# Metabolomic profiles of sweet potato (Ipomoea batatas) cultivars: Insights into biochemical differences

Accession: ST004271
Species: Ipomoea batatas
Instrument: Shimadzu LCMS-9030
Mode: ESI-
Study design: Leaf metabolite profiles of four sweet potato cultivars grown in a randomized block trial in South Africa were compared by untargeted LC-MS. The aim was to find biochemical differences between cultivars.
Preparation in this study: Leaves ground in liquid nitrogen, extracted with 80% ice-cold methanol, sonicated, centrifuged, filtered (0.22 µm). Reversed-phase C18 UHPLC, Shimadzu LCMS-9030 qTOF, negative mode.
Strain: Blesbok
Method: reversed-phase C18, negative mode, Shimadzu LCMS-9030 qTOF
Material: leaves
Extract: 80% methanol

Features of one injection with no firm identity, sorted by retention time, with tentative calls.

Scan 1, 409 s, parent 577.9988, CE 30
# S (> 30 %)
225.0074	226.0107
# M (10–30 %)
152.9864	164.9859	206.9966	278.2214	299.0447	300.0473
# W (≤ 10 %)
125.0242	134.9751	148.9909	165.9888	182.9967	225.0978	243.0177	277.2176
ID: Reads as multiply charged ion. Another ion of the same compound would help confirm this. (p = 0.90) The spectrum may be mixed.

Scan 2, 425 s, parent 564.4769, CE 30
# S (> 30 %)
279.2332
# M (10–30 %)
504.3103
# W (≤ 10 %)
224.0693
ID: Ranked ion formulas (unconfirmed): C31H67NO5P- (score 0.17, explains 58%). The spectrum may be mixed.

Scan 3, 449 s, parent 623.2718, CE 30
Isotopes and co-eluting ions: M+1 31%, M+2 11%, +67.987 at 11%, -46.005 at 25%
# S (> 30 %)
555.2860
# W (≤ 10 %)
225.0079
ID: Ranked ion formulas (unconfirmed): C35H45O6P2- (score 0.29, explains 62%).
